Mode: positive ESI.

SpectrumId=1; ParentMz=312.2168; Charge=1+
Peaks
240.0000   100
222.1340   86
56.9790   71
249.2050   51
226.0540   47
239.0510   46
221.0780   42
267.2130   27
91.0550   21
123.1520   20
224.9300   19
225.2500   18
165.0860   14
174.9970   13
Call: Ion formula probably C17H30NO4+. A better scan would help confirm this. Some main peaks are unassigned, so the spectrum may be mixed. Elutes at 50.9 min.

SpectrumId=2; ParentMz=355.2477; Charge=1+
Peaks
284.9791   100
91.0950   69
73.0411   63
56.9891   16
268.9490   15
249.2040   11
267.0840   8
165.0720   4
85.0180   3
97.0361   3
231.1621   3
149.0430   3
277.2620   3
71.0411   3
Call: Ion formula probably C20H35O5+. This ion alone may not settle the call. Some main peaks are unassigned, so the spectrum may be mixed. Elutes at 50.9 min.

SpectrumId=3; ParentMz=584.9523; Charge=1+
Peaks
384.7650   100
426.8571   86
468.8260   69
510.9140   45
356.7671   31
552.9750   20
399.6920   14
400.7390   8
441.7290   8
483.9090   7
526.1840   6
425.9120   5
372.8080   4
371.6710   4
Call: Likely inorganic or metal-containing ion. Estimated probability 0.65. Elutes at 50.9 min.

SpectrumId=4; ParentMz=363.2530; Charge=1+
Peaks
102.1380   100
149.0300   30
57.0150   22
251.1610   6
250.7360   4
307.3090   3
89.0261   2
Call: Ion formula probably C22H35O4+. A better scan would help confirm this. Some main peaks are unassigned, so the spectrum may be mixed. Elutes at 50.9 min.

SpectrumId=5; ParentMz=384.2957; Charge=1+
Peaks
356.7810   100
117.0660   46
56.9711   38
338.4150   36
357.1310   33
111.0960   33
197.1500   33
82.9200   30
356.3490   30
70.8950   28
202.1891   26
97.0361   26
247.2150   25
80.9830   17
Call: No confident match or formula. Elutes at 50.9 min.

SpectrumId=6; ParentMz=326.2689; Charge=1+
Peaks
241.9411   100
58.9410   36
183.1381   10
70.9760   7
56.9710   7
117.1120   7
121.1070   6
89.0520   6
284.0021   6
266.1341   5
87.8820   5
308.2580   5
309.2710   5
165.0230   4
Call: Ion formula probably C19H36NO3+. Some main peaks are unassigned, so the spectrum may be mixed. Elutes at 51.0 min.

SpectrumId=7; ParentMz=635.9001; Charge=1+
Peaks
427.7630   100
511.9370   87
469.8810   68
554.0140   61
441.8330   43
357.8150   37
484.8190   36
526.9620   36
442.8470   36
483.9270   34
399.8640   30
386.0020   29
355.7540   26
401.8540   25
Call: Likely inorganic or metal-containing ion. Estimated probability 0.65. Elutes at 50.9 min.

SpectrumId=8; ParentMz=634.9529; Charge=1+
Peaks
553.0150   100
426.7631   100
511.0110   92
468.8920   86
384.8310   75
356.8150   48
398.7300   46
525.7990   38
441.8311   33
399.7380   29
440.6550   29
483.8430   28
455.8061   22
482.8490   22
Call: Likely inorganic or metal-containing ion. Estimated probability 0.65. Elutes at 50.9 min.

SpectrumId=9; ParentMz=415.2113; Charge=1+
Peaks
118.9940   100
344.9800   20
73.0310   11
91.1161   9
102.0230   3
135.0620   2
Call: Ion formula probably C24H31O6+. A better scan would help confirm this. Some main peaks are unassigned, so the spectrum may be mixed. Elutes at 50.9 min.

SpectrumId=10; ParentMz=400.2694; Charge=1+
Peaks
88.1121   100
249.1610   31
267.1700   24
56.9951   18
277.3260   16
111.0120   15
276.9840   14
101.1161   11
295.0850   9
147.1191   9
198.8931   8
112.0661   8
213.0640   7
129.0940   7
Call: Ion formula probably C21H38NO6+. Elutes at 50.9 min.

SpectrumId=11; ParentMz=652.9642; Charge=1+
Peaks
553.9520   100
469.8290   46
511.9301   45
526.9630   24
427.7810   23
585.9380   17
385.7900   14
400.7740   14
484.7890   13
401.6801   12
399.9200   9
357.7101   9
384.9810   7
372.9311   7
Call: Likely inorganic or metal-containing ion. Estimated probability 0.65. Elutes at 50.9 min.

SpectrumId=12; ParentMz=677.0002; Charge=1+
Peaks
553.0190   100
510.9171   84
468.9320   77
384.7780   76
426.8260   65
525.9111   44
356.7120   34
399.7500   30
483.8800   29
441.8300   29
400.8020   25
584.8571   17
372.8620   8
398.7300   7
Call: Likely inorganic or metal-containing ion. Estimated probability 0.65. Elutes at 50.9 min.

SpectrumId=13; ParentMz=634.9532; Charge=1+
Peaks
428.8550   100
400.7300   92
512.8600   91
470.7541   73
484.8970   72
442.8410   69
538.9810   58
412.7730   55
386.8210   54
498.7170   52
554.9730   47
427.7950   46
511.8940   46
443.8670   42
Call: Likely inorganic or metal-containing ion. Estimated probability 0.65. Elutes at 50.9 min.

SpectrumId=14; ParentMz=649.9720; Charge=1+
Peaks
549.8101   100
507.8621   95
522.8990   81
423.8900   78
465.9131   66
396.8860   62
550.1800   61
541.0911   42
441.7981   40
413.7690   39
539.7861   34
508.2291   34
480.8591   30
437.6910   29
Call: Likely inorganic or metal-containing ion. Estimated probability 0.65. Elutes at 50.9 min.

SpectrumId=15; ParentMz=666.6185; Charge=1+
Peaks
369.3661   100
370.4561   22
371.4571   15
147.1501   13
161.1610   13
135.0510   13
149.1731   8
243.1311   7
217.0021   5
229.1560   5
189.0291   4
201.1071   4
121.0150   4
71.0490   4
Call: Ion formula C45H80NO2+; adduct and structure open. A better scan would help confirm this. Some main peaks are unassigned, so the spectrum may be mixed. Elutes at 50.9 min.

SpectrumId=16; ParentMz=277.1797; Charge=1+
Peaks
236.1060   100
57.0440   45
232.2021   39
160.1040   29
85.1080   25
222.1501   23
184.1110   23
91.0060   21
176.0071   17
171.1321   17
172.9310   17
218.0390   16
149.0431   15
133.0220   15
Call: Unknown. Elutes at 50.9 min.

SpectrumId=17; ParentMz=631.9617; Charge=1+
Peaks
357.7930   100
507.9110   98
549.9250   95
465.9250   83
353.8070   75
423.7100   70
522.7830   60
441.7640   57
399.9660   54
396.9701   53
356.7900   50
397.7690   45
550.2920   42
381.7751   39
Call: Likely inorganic or metal-containing ion. Estimated probability 0.65. Elutes at 51.0 min.

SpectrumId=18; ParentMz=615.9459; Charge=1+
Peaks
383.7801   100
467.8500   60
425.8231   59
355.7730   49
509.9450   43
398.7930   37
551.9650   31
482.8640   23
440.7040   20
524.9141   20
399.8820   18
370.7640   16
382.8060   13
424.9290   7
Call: Likely inorganic or metal-containing ion. Estimated probability 0.65. Elutes at 50.9 min.

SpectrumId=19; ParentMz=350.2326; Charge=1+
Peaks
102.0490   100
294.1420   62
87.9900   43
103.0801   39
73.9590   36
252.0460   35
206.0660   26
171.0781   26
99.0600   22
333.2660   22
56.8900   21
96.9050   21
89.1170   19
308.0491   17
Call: Ion formula probably C20H32NO4+. Some main peaks are unassigned, so the spectrum may be mixed. Elutes at 50.9 min.

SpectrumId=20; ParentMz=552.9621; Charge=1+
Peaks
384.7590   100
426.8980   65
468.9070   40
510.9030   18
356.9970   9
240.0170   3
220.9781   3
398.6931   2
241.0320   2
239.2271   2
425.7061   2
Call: Likely inorganic or metal-containing ion. Estimated probability 0.65. Elutes at 50.9 min.

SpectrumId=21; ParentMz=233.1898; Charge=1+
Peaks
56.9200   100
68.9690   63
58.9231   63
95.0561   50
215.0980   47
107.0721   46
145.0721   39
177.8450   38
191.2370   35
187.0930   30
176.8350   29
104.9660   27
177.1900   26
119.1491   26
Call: Unknown. Elutes at 50.9 min.

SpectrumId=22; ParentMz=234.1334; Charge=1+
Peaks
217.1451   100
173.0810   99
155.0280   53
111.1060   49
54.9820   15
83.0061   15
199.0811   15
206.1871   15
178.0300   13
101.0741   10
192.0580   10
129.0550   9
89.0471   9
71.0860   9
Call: Ion formula probably C10H20NO5+. Some main peaks are unassigned, so the spectrum may be mixed. Elutes at 50.9 min.

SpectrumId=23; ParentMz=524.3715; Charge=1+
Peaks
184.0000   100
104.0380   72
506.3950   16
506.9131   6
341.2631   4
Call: Ion formula probably C26H55NO7P+. Likely class: Glycerophospholipids. Estimated probability 0.89. Elutes at 51.0 min.
Peak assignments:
184.0000 C3H7NO6P+

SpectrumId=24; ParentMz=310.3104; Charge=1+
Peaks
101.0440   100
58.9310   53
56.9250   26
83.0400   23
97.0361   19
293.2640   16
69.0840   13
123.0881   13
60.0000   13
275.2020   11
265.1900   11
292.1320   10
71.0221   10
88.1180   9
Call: Ion formula probably C20H40NO+. Some main peaks are unassigned, so the spectrum may be mixed. Elutes at 50.9 min.

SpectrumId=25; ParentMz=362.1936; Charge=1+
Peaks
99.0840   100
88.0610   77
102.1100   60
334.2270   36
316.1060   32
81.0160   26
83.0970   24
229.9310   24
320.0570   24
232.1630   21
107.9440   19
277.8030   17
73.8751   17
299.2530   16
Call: No confident match or formula. Elutes at 50.9 min.

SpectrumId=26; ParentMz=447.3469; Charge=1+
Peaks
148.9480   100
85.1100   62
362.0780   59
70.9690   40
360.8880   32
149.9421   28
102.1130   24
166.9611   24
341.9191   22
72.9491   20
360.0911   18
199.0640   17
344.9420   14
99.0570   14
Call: Ion formula probably C28H47O4+. Some main peaks are unassigned, so the spectrum may be mixed. Elutes at 50.9 min.

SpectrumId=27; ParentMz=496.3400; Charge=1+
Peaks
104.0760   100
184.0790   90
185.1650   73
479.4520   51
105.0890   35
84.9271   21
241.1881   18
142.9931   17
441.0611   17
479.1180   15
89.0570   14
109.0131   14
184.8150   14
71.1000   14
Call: Ion formula probably C24H51NO7P+. A better scan would help confirm this. Some main peaks are unassigned, so the spectrum may be mixed. Elutes at 50.9 min.

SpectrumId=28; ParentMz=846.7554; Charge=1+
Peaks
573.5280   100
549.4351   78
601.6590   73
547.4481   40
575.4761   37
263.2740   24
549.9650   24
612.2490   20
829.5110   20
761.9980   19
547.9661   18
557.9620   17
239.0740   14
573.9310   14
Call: Ion formula probably C53H100NO6+. Elutes at 50.9 min.

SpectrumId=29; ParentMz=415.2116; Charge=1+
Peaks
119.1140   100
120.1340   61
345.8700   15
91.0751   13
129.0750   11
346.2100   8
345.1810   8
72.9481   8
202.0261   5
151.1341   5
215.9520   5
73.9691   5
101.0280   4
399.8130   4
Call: Ion formula probably C24H31O6+. A better scan would help confirm this. Some main peaks are unassigned, so the spectrum may be mixed. Elutes at 51.0 min.

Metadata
Source: Homo sapiens
Acquired on: Orbitrap Eclipse
Study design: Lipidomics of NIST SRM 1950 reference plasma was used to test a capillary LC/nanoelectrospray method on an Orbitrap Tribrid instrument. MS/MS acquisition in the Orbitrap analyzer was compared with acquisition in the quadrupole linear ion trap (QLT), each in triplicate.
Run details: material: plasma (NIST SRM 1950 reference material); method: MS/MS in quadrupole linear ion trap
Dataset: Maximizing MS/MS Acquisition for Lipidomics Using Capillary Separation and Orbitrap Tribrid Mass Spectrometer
